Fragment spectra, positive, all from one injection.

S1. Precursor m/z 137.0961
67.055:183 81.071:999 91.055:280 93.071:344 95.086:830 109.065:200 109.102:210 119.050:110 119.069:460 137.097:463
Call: Likely formula C9H12O ([M+H]+, ion C9H13O+). Confidence 0.77. Eluted at 12.3 min.
Possible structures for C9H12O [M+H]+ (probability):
- 1-Phenyl-1-propanol, CCC(O)c1ccccc1 6%
- 4-ethylbenzyl alcohol, CCc1ccc(CO)cc1 4%
- Cc1ccc(C(C)O)cc1 3%
- none of these 87%
Peaks:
- m/z 137.097 precursor
- m/z 109.102 C8H13+ (loss of CO)
- m/z 109.065 C7H9O+ (loss of C2H4)
- m/z 95.086 C7H11+ (loss of C2H2O)
- m/z 93.071 C7H9+ (loss of C2H4O)
- m/z 91.055 C7H7+ (loss of C2H6O)
- m/z 81.071 C6H9+ (loss of C3H4O)
- m/z 67.055 C5H7+ (loss of C4H6O)

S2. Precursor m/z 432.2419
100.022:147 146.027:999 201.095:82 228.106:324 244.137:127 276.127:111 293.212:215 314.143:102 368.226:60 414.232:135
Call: Likely formula C21H37NO6S ([M+H]+, ion C21H38NO6S+). This scan alone may not settle the call. Confidence 0.80. Eluted at 12.3 min.
Peaks:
- m/z 414.232 C21H36NO5S+ (loss of H2O)
- m/z 368.226 C20H34NO3S+ (loss of CH2O2 + H2O)
- m/z 314.143 C15H24NO4S+
- m/z 293.212 C18H29O3+
- m/z 276.127 C12H22NO4S+
- m/z 244.137 C12H22NO2S+
- m/z 228.106 C11H18NO2S+
- m/z 201.095 C10H17O2S+
- m/z 146.027 C5H8NO2S+
- m/z 100.022 C4H6NS+

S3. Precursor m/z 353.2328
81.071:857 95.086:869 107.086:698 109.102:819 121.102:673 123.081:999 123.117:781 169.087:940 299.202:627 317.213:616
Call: Likely formula C20H32O5 ([M+H]+, ion C20H33O5+). Confidence 0.81. Eluted at 12.3 min.
Peaks:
- m/z 317.213 C20H29O3+ (loss of 2 H2O)
- m/z 299.202 C20H27O2+ (loss of 3 H2O)
- m/z 169.087 C9H13O3+
- m/z 123.117 C9H15+
- m/z 123.081 C8H11O+
- m/z 121.102 C9H13+
- m/z 109.102 C8H13+
- m/z 107.086 C8H11+
- m/z 95.086 C7H11+
- m/z 81.071 C6H9+

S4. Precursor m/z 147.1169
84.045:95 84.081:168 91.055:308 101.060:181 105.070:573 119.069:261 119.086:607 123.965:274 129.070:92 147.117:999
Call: Mass differences fit C2H4 to 119.086, C3H6 to 105.070, C4H8 to 91.055. Fragments with one fitting formula: 119.086 C9H11+, 105.070 C8H9+, 91.055 C7H7+. Possible markers: 91.055 (benzyl or tropylium). Eluted at 12.4 min.

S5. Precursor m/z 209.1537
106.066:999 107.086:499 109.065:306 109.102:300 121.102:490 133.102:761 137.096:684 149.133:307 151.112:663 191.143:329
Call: Composition C13H21O2+; not identified further. Confidence 1.00. Eluted at 12.4 min.
Peaks:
- m/z 191.143 C13H19O+ (loss of H2O)
- m/z 151.112 C10H15O+ (loss of C3H6O)
- m/z 149.133 C11H17+ (loss of C2H4O2)
- m/z 137.096 C9H13O+ (loss of C4H8O)
- m/z 133.102 C10H13+ (loss of C3H8O2)
- m/z 121.102 C9H13+ (loss of C4H8O2)
- m/z 109.102 C8H13+
- m/z 109.065 C7H9O+
- m/z 107.086 C8H11+

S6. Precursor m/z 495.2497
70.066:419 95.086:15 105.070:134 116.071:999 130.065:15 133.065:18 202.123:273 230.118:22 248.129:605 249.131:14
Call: Tentative composition C28H35N2O6+. Confidence 0.83. Eluted at 12.3 min.
Peaks:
- m/z 248.129 C14H18NO3+
- m/z 202.123 C13H16NO+
- m/z 116.071 C5H10NO2+
- m/z 105.070 C8H9+
- m/z 70.066 C4H8N+

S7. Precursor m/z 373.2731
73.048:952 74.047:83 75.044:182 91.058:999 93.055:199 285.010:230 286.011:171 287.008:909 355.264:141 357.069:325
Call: Tentative composition C24H37O3+. Much of the strong signal is not assigned to this ion. Eluted at 12.3 min.

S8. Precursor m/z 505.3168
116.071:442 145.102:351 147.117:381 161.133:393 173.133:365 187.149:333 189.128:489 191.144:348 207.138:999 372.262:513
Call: Fragments with one fitting formula: 173.133 C13H17+, 161.133 C12H17+, 147.117 C11H15+, 145.102 C11H13+, 116.071 C5H10NO2+. Eluted at 12.3 min.

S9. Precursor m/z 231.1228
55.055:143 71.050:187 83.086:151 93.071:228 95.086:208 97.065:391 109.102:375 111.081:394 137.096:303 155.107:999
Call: Tentative composition C11H19O5+. Confidence 0.56. Eluted at 12.4 min.
Peaks:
- m/z 155.107 C9H15O2+ (loss of C2H4O3)
- m/z 137.096 C9H13O+ (loss of C2H6O4)
- m/z 111.081 C7H11O+
- m/z 109.102 C8H13+
- m/z 97.065 C6H9O+
- m/z 95.086 C7H11+
- m/z 93.071 C7H9+
- m/z 83.086 C6H11+
- m/z 71.050 C4H7O+
- m/z 55.055 C4H7+

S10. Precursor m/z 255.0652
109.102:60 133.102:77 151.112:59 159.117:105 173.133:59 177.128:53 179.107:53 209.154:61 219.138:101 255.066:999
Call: Tentative composition C15H11O4+. The call may need more than this one scan. Eluted at 12.4 min.

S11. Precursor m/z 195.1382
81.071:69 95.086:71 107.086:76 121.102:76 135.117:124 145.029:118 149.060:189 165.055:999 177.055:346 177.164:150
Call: Likely formula C12H18O2 ([M+H]+, ion C12H19O2+). Much of the strong signal is not assigned to this ion. Eluted at 12.2 min.

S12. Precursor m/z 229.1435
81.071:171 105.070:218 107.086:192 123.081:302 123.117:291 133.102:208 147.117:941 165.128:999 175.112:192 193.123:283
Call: A weak lead: FA 12:2;O2, C12H20O4, [M+H]+. Confidence 0.54. Eluted at 12.3 min.
Peaks:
- m/z 193.123 C12H17O2+ (loss of 2 H2O)
- m/z 175.112 C12H15O+ (loss of 3 H2O)
- m/z 165.128 C11H17O+ (loss of CH2O2 + H2O)
- m/z 147.117 C11H15+ (loss of CH6O4)
- m/z 133.102 C10H13+ (loss of C2H8O4)
- m/z 123.117 C9H15+
- m/z 123.081 C8H11O+
- m/z 107.086 C8H11+
- m/z 105.070 C8H9+
- m/z 81.071 C6H9+

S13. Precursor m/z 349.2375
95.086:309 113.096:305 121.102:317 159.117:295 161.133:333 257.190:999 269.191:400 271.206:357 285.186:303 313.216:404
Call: Likely formula C21H32O4 ([M+H]+, ion C21H33O4+). Confidence 0.74. Eluted at 12.3 min.
Possible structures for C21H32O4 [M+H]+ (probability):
- Alfadolone, CC12CC(=O)C3C(CCC4CC(O)CCC43C)C1CCC2C(=O)CO 27%
- CC(=O)C1(O)CCC2C3CCC4CC(O)CCC4(C)C3C(=O)CC21C 15%
- CC(=O)OC1(O)CCC2(C)C(CCC3C4CCC(=O)C4(C)CCC32)C1 4%
- none of these 54%
Peaks:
- m/z 313.216 C21H29O2+ (loss of 2 H2O)
- m/z 285.186 C19H25O2+ (loss of C2H8O2)
- m/z 271.206 C19H27O+ (loss of C2H6O3)
- m/z 269.191 C19H25O+ (loss of C2H8O3)
- m/z 257.190 C18H25O+ (loss of C3H8O3)
- m/z 161.133 C12H17+
- m/z 159.117 C12H15+
- m/z 121.102 C9H13+
- m/z 113.096 C7H13O+
- m/z 95.086 C7H11+

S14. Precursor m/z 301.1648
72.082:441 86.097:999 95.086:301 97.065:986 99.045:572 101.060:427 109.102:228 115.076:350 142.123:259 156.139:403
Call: Fragments with one fitting formula: 115.076 C6H11O2+, 109.102 C8H13+, 101.060 C5H9O2+, 99.045 C5H7O2+, 97.065 C6H9O+, 95.086 C7H11+, 86.097 C5H12N+, 72.082 C4H10N+. Possible markers: 86.097 (leucine or isoleucine immonium). Eluted at 12.2 min.

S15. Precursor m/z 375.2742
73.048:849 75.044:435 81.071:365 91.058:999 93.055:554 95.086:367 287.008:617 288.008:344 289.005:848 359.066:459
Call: Tentative composition C20H39O6+. This scan alone may not settle the call. Confidence 0.74. Eluted at 12.3 min.
Peaks:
- m/z 95.086 C7H11+
- m/z 93.055 C3H9O3+
- m/z 81.071 C6H9+
- m/z 75.044 C3H7O2+

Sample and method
Organism: Mus musculus
MS platform: Q-Exactive
Study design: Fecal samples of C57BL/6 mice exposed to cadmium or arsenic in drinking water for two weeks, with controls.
Material: feces
Time: 2 weeks exposure
Method: nanoLC Q-Exactive positive DDA
Strain: C57BL/6
Medium: drinking water
Title: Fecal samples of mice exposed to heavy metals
